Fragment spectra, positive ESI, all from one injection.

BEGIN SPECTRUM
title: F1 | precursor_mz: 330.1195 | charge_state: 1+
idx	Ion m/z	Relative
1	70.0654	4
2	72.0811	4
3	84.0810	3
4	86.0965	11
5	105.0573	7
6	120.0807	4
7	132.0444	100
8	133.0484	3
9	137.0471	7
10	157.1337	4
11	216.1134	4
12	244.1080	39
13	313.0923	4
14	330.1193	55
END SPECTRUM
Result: Fragments with one fitting formula: 86.0965 C5H12N+. Retention 2.1 min.

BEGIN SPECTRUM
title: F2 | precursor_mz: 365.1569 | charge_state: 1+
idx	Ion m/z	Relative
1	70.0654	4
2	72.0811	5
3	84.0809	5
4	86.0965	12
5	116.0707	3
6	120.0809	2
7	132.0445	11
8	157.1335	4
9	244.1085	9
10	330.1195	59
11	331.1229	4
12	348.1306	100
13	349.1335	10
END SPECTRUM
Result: Ion formula C15H21N6O5+; adduct and structure open. A better scan would help confirm this. Retention 2.1 min.
Fragment ions: 348.1306 C15H18N5O5+ (loss of NH3); 330.1195 C15H16N5O4+ (loss of H2O + NH3); 244.1085 C13H14N3O2+ (loss of C2H7N3O3); 132.0445 C8H6NO+; 86.0965 C5H12N+; 84.0809 C5H10N+; 72.0811 C4H10N+; 70.0654 C4H8N+

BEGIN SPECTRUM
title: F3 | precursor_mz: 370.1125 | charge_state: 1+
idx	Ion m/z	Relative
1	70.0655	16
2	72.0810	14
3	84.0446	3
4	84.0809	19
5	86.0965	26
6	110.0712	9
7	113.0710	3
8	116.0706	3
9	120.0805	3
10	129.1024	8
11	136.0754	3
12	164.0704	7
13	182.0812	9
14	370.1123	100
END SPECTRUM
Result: Best ion formula, uncertain: C15H17N5NaO5+. This ion alone may not settle the call. Retention 2.1 min.
Fragment ions: 370.1123 C15H17N5NaO5+ precursor; 182.0812 C9H12NO3+ (loss of C6H5N4NaO2); 164.0704 C9H10NO2+; 136.0754 C8H10NO+; 129.1024 C6H13N2O+; 120.0805 C8H10N+; 116.0706 C5H10NO2+; 113.0710 C5H9N2O+; 110.0712 C5H8N3+; 86.0965 C5H12N+; 84.0809 C5H10N+; 84.0446 C4H6NO+; 72.0810 C4H10N+; 70.0655 C4H8N+

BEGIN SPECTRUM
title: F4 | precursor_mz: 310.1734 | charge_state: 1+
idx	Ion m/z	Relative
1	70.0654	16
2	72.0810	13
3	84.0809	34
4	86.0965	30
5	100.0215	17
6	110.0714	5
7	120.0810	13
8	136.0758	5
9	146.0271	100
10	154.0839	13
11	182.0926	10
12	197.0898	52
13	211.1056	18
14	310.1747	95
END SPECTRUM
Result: Ion C13H25N3NaO4+, likely [M+Na]+ of C13H25N3O4; structure open. Retention 2.1 min.
Fragment ions: 310.1747 C13H25N3NaO4+ precursor; 211.1056 C8H16N2NaO3+ (loss of C5H9NO); 197.0898 C7H14N2NaO3+ (loss of C6H11NO); 182.0926 C8H12N3O2+ (loss of C5H13NaO2); 154.0839 C6H13NNaO2+ (loss of C7H12N2O2); 136.0758 C8H10NO+ (loss of C5H15N2NaO3); 120.0810 C8H10N+ (loss of C5H15N2NaO4); 110.0714 C5H8N3+; 86.0965 C5H12N+; 84.0809 C5H10N+; 72.0810 C4H10N+; 70.0654 C4H8N+

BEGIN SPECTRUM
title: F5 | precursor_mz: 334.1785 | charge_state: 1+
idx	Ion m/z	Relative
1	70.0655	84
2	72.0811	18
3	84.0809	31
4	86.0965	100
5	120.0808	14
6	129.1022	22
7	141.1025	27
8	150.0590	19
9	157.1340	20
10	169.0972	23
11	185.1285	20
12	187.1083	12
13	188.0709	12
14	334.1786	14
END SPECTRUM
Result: Best ion formula, uncertain: C17H24N3O4+. Retention 2.1 min.
Fragment ions: 334.1786 C17H24N3O4+ precursor; 188.0709 C11H10NO2+ (loss of C6H14N2O2); 187.1083 C8H15N2O3+ (loss of C9H9NO); 185.1285 C9H17N2O2+ (loss of C8H7NO2); 169.0972 C8H13N2O2+ (loss of C9H11NO2); 157.1340 C8H17N2O+ (loss of C9H7NO3); 141.1025 C7H13N2O+ (loss of C10H11NO3); 129.1022 C6H13N2O+; 120.0808 C8H10N+; 86.0965 C5H12N+; 84.0809 C5H10N+; 72.0811 C4H10N+; 70.0655 C4H8N+

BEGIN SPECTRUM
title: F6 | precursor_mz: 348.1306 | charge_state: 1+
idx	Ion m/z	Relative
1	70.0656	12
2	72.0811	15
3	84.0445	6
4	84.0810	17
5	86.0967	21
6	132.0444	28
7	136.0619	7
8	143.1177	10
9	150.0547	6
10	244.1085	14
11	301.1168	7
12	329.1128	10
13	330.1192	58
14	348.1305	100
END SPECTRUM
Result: Best ion formula, uncertain: C15H18N5O5+. This ion alone may not settle the call. Retention 2.1 min.
Fragment ions: 348.1305 C15H18N5O5+ precursor; 330.1192 C15H16N5O4+ (loss of H2O); 329.1128 C15H15N5O4+•; 301.1168 C14H15N5O3+•; 244.1085 C13H14N3O2+ (loss of C2H4N2O3); 150.0547 C8H8NO2+ (loss of C7H10N4O3); 136.0619 C5H6N5+; 132.0444 C8H6NO+; 86.0967 C5H12N+; 84.0810 C5H10N+; 84.0445 C4H6NO+; 72.0811 C4H10N+; 70.0656 C4H8N+

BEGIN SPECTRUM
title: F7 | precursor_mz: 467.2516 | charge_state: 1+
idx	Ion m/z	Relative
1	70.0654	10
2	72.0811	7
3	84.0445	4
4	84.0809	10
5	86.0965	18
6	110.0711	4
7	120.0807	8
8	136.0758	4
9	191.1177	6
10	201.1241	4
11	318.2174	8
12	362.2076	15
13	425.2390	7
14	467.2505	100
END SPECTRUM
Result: Best ion formula, uncertain: C22H35N4O7+. Retention 2.1 min.
Fragment ions: 467.2505 C22H35N4O7+ precursor; 425.2390 C20H33N4O6+ (loss of C2H2O); 362.2076 C19H28N3O4+ (loss of C3H7NO3); 318.2174 C18H28N3O2+ (loss of C4H7NO5); 201.1241 C9H17N2O3+; 191.1177 C11H15N2O+; 136.0758 C8H10NO+; 120.0807 C8H10N+; 110.0711 C5H8N3+; 86.0965 C5H12N+; 84.0809 C5H10N+; 84.0445 C4H6NO+; 72.0811 C4H10N+; 70.0654 C4H8N+

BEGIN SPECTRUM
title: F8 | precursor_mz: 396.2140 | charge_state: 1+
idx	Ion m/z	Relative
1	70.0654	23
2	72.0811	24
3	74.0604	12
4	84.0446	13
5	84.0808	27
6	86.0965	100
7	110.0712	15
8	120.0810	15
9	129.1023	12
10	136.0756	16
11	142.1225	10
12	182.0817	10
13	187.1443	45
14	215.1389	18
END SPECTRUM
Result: Ion C19H30N3O6+, likely [M+H]+ of C19H29N3O6; structure open. Likely class: Polypeptides. Retention 2.1 min.
Fragment ions: 215.1389 C10H19N2O3+ (loss of C9H11NO3); 187.1443 C9H19N2O2+; 182.0817 C9H12NO3+; 142.1225 C8H16NO+; 136.0756 C8H10NO+; 129.1023 C6H13N2O+; 120.0810 C8H10N+; 110.0712 C5H8N3+; 86.0965 C5H12N+; 84.0808 C5H10N+; 84.0446 C4H6NO+; 74.0604 C3H8NO+; 72.0811 C4H10N+; 70.0654 C4H8N+
Possible structures for C19H29N3O6 [M+H]+ (probability): 0.27 Thr-Leu-Tyr, CC(C)CC(NC(=O)C(N)C(C)O)C(=O)NC(Cc1ccc(O)cc1)C(=O)O; 0.11 Thr-Ile-Tyr, CCC(C)C(NC(=O)C(N)C(C)O)C(=O)NC(Cc1ccc(O)cc1)C(=O)O; 0.62 something else

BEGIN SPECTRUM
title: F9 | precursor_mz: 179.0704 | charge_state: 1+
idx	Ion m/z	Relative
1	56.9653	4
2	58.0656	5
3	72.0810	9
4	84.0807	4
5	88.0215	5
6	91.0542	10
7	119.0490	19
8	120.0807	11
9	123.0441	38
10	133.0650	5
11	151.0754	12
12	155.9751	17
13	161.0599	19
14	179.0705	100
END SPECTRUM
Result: Mass differences fit H2O to 161.0599, CO to 151.0754, CH2O2 to 133.0650, C2H4O2 to 119.0490. Fragments with one fitting formula: 91.0542 C7H7+, 72.0810 C4H10N+, 58.0656 C3H8N+. Often a marker: 91.0542 (benzyl or tropylium); isomers are possible. Retention 2.1 min.

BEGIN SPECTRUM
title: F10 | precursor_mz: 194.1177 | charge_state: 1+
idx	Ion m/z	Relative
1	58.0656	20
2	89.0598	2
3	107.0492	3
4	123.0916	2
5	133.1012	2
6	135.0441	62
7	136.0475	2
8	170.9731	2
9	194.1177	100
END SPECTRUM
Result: Tentatively (4-carboxyphenyl)methyl-trimethylazanium, C[N+](C)(C)Cc1ccc(C(=O)O)cc1 (C11H16NO2, [M]+). Retention 2.1 min.
Fragment ions: 194.1177 C11H16NO2+ precursor; 135.0441 C8H7O2+ (loss of C3H9N); 107.0492 C7H7O+ (loss of C4H9NO); 58.0656 C3H8N+ (loss of C8H8O2)
Possible structures for C11H16NO2 [M]+ (probability): 0.57 (4-carboxyphenyl)methyl-trimethylazanium, C[N+](C)(C)Cc1ccc(C(=O)O)cc1; 0.06 (3-carboxyphenyl)methyl-trimethylazanium, C[N+](C)(C)Cc1cccc(C(=O)O)c1; 0.37 something else

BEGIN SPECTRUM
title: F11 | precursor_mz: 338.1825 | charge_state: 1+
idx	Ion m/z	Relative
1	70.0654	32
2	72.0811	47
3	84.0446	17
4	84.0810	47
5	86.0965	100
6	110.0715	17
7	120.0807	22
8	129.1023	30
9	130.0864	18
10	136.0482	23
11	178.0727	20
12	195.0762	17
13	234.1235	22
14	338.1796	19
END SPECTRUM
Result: Fragments with one fitting formula: 120.0807 C8H10N+, 86.0965 C5H12N+, 84.0810 C5H10N+, 84.0446 C4H6NO+, 72.0811 C4H10N+, 70.0654 C4H8N+. Often a marker: 120.0807 (phenylalanine immonium), 86.0965 (leucine or isoleucine immonium), 84.0810 (lysine or pipecolate immonium); isomers are possible. Retention 2.1 min.

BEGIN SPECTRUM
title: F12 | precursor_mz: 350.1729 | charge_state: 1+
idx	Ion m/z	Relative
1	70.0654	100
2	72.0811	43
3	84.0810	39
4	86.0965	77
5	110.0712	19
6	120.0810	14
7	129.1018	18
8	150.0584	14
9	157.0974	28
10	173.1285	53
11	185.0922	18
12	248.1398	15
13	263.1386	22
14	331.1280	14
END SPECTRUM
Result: Ion C14H28N3O5S+, likely [M+H]+ of C14H27N3O5S; structure open. Retention 2.2 min.
Fragment ions: 263.1386 C14H19N2O3+ (loss of H9NO2S); 248.1398 C13H18N3O2+ (loss of CH10O3S); 185.0922 C8H13N2O3+ (loss of C6H15NO2S); 173.1285 C8H17N2O2+ (loss of C6H11NO3S); 157.0974 C7H13N2O2+ (loss of C7H15NO3S); 150.0584 C5H12NO2S+; 129.1018 C6H13N2O+; 120.0810 C8H10N+; 110.0712 C5H8N3+; 86.0965 C5H12N+; 84.0810 C5H10N+; 72.0811 C4H10N+; 70.0654 C4H8N+
Possible structures for C14H27N3O5S [M+H]+ (probability): 0.30 Ser-Ile-Met, CCC(C)C(NC(=O)C(N)CO)C(=O)NC(CCSC)C(=O)O; 0.16 Ser-Leu-Met, CSCCC(NC(=O)C(CC(C)C)NC(=O)C(N)CO)C(=O)O; 0.54 something else

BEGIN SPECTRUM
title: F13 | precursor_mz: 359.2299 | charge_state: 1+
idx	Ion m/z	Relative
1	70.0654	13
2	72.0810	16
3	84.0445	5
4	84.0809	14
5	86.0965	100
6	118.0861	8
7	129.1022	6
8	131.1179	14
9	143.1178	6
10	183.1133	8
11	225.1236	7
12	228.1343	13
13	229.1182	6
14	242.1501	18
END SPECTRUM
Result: [M+H]+ of C16H30N4O5; a weak lead is Ile-Gln-Val, CCC(C)C(N)C(=O)NC(CCC(N)=O)C(=O)NC(C(=O)O)C(C)C or something close to it. Likely class: Carboxylic acids and derivatives. Retention 2.2 min.
Fragment ions: 242.1501 C11H20N3O3+ (loss of C5H11NO2); 229.1182 C10H17N2O4+ (loss of C6H14N2O); 228.1343 C10H18N3O3+ (loss of C6H13NO2); 225.1236 C11H17N2O3+ (loss of C5H14N2O2); 183.1133 C9H15N2O2+ (loss of C7H16N2O3); 143.1178 C7H15N2O+; 131.1179 C6H15N2O+; 129.1022 C6H13N2O+; 118.0861 C5H12NO2+; 86.0965 C5H12N+; 84.0809 C5H10N+; 84.0445 C4H6NO+; 72.0810 C4H10N+; 70.0654 C4H8N+
Possible structures for C16H30N4O5 [M+H]+ (probability): 0.38 Ile-Gln-Val, CCC(C)C(N)C(=O)NC(CCC(N)=O)C(=O)NC(C(=O)O)C(C)C; 0.11 Leu-Gln-Val, CC(C)CC(N)C(=O)NC(CCC(N)=O)C(=O)NC(C(=O)O)C(C)C; 0.51 something else

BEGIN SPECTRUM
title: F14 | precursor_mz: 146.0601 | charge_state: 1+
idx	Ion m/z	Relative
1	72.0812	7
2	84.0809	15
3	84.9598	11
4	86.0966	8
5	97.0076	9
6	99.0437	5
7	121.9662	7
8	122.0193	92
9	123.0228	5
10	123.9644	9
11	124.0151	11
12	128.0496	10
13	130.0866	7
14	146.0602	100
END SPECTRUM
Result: Best ion formula, uncertain: C9H8NO+. Much of the strong signal is not assigned to this ion. Retention 2.2 min.

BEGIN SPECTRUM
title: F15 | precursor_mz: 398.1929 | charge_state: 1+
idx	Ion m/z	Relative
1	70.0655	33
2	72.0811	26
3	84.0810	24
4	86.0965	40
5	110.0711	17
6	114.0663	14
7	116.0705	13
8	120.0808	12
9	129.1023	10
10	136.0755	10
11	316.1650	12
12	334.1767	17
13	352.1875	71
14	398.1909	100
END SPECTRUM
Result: Best ion formula, uncertain: C18H28N3O7+. Retention 2.2 min.
Fragment ions: 398.1909 C18H28N3O7+ precursor; 352.1875 C17H26N3O5+ (loss of CH2O2); 334.1767 C17H24N3O4+ (loss of CH2O2 + H2O); 316.1650 C17H22N3O3+ (loss of CH6O4); 136.0755 C8H10NO+; 129.1023 C6H13N2O+; 120.0808 C8H10N+; 116.0705 C5H10NO2+; 114.0663 C4H8N3O+; 110.0711 C5H8N3+; 86.0965 C5H12N+; 84.0810 C5H10N+; 72.0811 C4H10N+; 70.0655 C4H8N+

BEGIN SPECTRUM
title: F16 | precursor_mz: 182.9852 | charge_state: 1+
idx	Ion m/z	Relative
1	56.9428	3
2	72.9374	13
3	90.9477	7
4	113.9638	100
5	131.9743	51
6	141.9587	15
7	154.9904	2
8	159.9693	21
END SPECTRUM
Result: Reads as inorganic or metal-containing ion. Retention 2.2 min.

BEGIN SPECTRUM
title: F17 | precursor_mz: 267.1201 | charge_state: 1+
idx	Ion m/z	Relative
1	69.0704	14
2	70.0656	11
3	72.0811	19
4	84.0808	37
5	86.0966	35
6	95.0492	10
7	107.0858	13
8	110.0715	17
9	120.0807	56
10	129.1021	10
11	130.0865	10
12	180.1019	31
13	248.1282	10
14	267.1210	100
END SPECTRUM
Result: Fragments with one fitting formula: 130.0865 C6H12NO2+, 120.0807 C8H10N+, 107.0858 C8H11+, 86.0966 C5H12N+, 84.0808 C5H10N+, 72.0811 C4H10N+, 70.0656 C4H8N+, 69.0704 C5H9+. Often a marker: 120.0807 (phenylalanine immonium), 86.0966 (leucine or isoleucine immonium), 84.0808 (lysine or pipecolate immonium); isomers are possible. Retention 2.2 min.

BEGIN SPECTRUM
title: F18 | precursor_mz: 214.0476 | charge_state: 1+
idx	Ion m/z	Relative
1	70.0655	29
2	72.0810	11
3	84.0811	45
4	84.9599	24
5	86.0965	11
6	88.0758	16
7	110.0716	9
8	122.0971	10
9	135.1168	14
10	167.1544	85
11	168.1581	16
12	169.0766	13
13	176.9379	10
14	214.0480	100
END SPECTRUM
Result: Best ion formula, uncertain: C10H9NNaO3+. This ion alone may not settle the call. Retention 2.2 min.

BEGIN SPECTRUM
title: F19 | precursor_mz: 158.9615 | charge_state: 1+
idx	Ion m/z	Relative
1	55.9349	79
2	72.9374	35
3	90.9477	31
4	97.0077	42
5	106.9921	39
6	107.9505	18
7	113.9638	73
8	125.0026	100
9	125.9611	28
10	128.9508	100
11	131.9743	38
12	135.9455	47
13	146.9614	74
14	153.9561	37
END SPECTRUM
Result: Reads as inorganic or metal-containing ion. Retention 2.2 min.

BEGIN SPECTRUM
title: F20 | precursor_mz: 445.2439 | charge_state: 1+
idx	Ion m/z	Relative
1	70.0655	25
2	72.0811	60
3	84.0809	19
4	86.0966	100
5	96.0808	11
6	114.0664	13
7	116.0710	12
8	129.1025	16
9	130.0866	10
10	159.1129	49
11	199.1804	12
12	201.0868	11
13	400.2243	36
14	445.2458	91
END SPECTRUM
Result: Formula candidates: C23H33N4O5+ 0.27. Mass differences fit CH3NO to 400.2243. Fragments with one fitting formula: 130.0866 C6H12NO2+, 129.1025 C6H13N2O+, 116.0710 C5H10NO2+, 96.0808 C6H10N+, 86.0966 C5H12N+, 84.0809 C5H10N+, 72.0811 C4H10N+, 70.0655 C4H8N+. Often a marker: 86.0966 (leucine or isoleucine immonium), 84.0809 (lysine or pipecolate immonium), 70.0655 (proline immonium); isomers are possible. Retention 2.2 min.

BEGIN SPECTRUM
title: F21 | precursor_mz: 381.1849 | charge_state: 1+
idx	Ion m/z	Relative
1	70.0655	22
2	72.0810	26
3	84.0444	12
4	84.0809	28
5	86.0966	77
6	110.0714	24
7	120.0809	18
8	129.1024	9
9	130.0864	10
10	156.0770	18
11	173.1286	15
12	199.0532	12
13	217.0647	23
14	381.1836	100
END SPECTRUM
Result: Fragments with one fitting formula: 130.0864 C6H12NO2+, 129.1024 C6H13N2O+, 120.0809 C8H10N+, 86.0966 C5H12N+, 84.0809 C5H10N+, 84.0444 C4H6NO+, 72.0810 C4H10N+, 70.0655 C4H8N+. Often a marker: 120.0809 (phenylalanine immonium), 86.0966 (leucine or isoleucine immonium), 84.0809 (lysine or pipecolate immonium); isomers are possible. Retention 2.3 min.

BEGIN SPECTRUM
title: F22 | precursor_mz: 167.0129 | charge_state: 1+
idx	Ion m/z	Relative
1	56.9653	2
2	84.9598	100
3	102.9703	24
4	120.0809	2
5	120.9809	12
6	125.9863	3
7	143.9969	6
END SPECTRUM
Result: Reads as inorganic or metal-containing ion. Retention 2.3 min.

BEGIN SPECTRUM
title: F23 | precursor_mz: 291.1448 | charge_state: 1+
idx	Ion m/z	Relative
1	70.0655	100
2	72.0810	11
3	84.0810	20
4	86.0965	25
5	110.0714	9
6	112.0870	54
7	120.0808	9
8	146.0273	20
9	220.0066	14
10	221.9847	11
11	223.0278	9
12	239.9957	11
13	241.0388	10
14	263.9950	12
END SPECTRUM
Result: Best ion formula, uncertain: C14H19N4O3+. The call may need more than this one scan. Retention 2.3 min.
Fragment ions: 120.0808 C8H10N+ (loss of C6H9N3O3); 112.0870 C5H10N3+ (loss of C9H9NO3); 110.0714 C5H8N3+ (loss of C9H11NO3); 86.0965 C5H12N+; 84.0810 C5H10N+; 72.0810 C4H10N+; 70.0655 C4H8N+
Possible structures for C14H18N4O3 [M+H]+ (probability): 0.13 N=C(N)NCC(O)CC(=O)NC(=O)C=Cc1ccccc1 (in silico); 0.87 something else

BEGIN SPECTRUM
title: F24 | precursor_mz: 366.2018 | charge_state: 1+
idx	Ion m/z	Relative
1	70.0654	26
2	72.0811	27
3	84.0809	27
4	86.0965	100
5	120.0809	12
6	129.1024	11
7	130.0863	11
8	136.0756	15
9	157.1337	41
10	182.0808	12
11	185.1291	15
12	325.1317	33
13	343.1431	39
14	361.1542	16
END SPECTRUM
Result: [M+H]+ of C18H27N3O5; a weak lead is Ala-Ile-Tyr, CCC(C)C(NC(=O)C(C)N)C(=O)NC(Cc1ccc(O)cc1)C(=O)O or something close to it. Likely class: Polypeptides. Retention 2.3 min.
Fragment ions: 185.1291 C9H17N2O2+ (loss of C9H11NO3); 182.0808 C9H12NO3+ (loss of C9H16N2O2); 157.1337 C8H17N2O+; 136.0756 C8H10NO+; 130.0863 C6H12NO2+; 129.1024 C6H13N2O+; 120.0809 C8H10N+; 86.0965 C5H12N+; 84.0809 C5H10N+; 72.0811 C4H10N+; 70.0654 C4H8N+
Possible structures for C18H27N3O5 [M+H]+ (probability): 0.17 Ile-Ala-Tyr, CCC(C)C(N)C(=O)NC(C)C(=O)NC(Cc1ccc(O)cc1)C(=O)O; 0.10 Ala-Ile-Tyr, CCC(C)C(NC(=O)C(C)N)C(=O)NC(Cc1ccc(O)cc1)C(=O)O; 0.06 Leu-Ala-Tyr, CC(C)CC(N)C(=O)NC(C)C(=O)NC(Cc1ccc(O)cc1)C(=O)O; 0.67 something else

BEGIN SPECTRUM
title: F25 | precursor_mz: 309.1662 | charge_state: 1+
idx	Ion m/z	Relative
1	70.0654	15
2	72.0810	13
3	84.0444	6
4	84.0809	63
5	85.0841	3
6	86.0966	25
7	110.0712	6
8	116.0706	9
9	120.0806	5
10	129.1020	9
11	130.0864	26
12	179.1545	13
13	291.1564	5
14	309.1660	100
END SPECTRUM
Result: Formula candidates: C12H25N2O7+ 0.63; C13H21N6O3+ 0.10. Top candidate: [M+H]+ of C12H24N2O7. If C12H25N2O7+: main product ions: 291.1564 C12H23N2O6+, 179.1545 C11H19N2+, 130.0864 C6H12NO2+, 129.1020 C6H13N2O+, 120.0806 C8H10N+, 116.0706 C5H10NO2+, 86.0966 C5H12N+, 84.0809 C5H10N+, 84.0444 C4H6NO+, 72.0810 C4H10N+, 70.0654 C4H8N+. Mass differences fit C6H12O6 to 129.1020. Retention 2.3 min.

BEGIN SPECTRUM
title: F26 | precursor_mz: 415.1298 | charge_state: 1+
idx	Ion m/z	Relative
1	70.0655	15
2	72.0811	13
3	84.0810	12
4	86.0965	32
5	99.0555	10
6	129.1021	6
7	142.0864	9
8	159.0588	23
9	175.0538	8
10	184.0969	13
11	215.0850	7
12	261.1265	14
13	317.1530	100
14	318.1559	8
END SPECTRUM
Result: Likely CCC(=O)SCCNC(=O)CCNC(=O)C(O)C(C)(C)COP(=O)(O)O (C14H27N2O8PS, [M+H]+). Likely class: Carboxylic acids and derivatives. Retention 2.3 min.
Fragment ions: 317.1530 C14H25N2O4S+ (loss of H3PO4); 215.0850 C9H15N2O2S+; 184.0969 C9H14NO3+; 159.0588 C6H11N2OS+; 142.0864 C7H12NO2+; 129.1021 C6H13N2O+; 99.0555 C4H7N2O+; 86.0965 C5H12N+; 84.0810 C5H10N+; 72.0811 C4H10N+; 70.0655 C4H8N+
Possible structures for C14H27N2O8PS [M+H]+ (probability): 0.75 CCC(=O)SCCNC(=O)CCNC(=O)C(O)C(C)(C)COP(=O)(O)O; 0.25 something else

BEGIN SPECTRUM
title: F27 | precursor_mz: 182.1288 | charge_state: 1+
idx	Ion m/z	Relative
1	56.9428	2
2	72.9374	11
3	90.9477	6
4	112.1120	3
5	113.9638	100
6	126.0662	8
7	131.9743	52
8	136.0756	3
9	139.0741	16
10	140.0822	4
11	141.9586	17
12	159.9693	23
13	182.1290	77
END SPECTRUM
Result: Best ion formula, uncertain: C9H16N3O+. The call may need more than this one scan. Much of the strong signal is not assigned to this ion. Retention 2.4 min.

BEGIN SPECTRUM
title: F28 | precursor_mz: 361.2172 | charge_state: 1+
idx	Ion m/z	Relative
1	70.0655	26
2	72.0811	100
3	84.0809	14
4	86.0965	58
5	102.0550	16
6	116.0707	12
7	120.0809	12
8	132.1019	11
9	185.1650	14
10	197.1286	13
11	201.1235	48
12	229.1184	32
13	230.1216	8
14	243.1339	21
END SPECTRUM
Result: Fragments with one fitting formula: 120.0809 C8H10N+, 116.0707 C5H10NO2+, 102.0550 C4H8NO2+, 86.0965 C5H12N+, 84.0809 C5H10N+, 72.0811 C4H10N+, 70.0655 C4H8N+. Often a marker: 86.0965 (leucine or isoleucine immonium), 70.0655 (proline immonium); isomers are possible. Retention 2.4 min.

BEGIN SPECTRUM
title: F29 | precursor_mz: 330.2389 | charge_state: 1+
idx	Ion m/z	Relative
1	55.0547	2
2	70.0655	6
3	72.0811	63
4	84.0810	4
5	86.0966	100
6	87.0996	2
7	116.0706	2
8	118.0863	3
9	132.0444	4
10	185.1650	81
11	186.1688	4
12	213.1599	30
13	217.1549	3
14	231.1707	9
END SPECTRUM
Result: Ion C16H32N3O4+, likely [M+H]+ of C16H31N3O4; structure open. Likely class: Polypeptides. Retention 2.4 min.
Fragment ions: 231.1707 C11H23N2O3+ (loss of C5H9NO); 213.1599 C11H21N2O2+ (loss of C5H11NO2); 185.1650 C10H21N2O+ (loss of C6H11NO3); 86.0966 C5H12N+; 72.0811 C4H10N+; 70.0655 C4H8N+
Possible structures for C16H31N3O4 [M+H]+ (probability): 0.11 Leu-Val-Val, CC(C)CC(N)C(=O)NC(C(=O)NC(C(=O)O)C(C)C)C(C)C; 0.05 Ile-Val-Val, CCC(C)C(N)C(=O)NC(C(=O)NC(C(=O)O)C(C)C)C(C)C; 0.05 Val-Ile-Val, CCC(C)C(NC(=O)C(N)C(C)C)C(=O)NC(C(=O)O)C(C)C; 0.03 Val-Leu-Val, CC(C)CC(NC(=O)C(N)C(C)C)C(=O)NC(C(=O)O)C(C)C; 0.76 something else
